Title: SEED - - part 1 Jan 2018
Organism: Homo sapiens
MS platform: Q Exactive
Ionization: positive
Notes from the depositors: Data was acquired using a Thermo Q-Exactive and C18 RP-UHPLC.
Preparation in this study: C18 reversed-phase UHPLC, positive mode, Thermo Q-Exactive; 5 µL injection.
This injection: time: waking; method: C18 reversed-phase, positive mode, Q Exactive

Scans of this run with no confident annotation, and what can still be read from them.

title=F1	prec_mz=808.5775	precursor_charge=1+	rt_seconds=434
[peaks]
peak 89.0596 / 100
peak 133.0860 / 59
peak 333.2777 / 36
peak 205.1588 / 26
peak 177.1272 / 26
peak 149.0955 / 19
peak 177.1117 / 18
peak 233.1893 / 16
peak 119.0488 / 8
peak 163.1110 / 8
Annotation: Ion formula probably C42H82NO13+.
Structure candidates for C42H78O13 [M+NH4]+, most likely first: CC(C)CCCCC(CC(C)C)c1ccc(OCCOCCOCCOCCOCCOCCOCCOCCOCCOCCOCCOCCO)cc1, p=13% | none of these, p=87%
Peaks: 333.2777 = C22H37O2+ | 233.1893 = C16H25O+ | 205.1588 = C14H21O+ | 177.1272 = C12H17O+ | 177.1117 = C8H17O4+ | 163.1110 = C11H15O+ | 149.0955 = C10H13O+ | 133.0860 = C6H13O3+ | 119.0488 = C8H7O+ | 89.0596 = C4H9O2+

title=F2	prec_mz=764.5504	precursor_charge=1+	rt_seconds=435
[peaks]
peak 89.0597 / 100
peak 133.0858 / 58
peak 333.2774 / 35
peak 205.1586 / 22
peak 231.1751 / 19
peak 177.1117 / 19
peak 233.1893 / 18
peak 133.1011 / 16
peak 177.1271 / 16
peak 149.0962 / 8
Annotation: Ion C40H78NO12+, likely [M+NH4]+ of C40H74O12; structure open. Likely class: Benzene and substituted derivatives.
Peaks: 333.2774 = C22H37O2+ | 233.1893 = C16H25O+ | 231.1751 = C16H23O+ | 205.1586 = C14H21O+ | 177.1271 = C12H17O+ | 177.1117 = C8H17O4+ | 149.0962 = C10H13O+ | 133.1011 = C10H13+ | 133.0858 = C6H13O3+ | 89.0597 = C4H9O2+

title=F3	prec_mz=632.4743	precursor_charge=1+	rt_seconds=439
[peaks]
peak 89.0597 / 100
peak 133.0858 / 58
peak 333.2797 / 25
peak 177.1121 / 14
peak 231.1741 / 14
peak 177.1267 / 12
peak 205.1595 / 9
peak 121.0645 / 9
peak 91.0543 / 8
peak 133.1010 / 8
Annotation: Small ions: 133.1010 C10H13+, 133.0858 C6H13O3+, 91.0543 C7H7+, 89.0597 C4H9O2+. Formula candidates: C34H66NO9+ (91% of fragment height). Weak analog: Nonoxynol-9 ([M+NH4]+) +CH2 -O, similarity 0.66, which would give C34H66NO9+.

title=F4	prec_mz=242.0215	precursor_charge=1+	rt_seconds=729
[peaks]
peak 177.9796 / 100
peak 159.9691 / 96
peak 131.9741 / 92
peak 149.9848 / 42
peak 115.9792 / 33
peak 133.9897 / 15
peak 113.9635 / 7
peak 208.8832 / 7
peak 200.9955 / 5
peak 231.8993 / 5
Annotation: Likely inorganic or metal-containing ion.
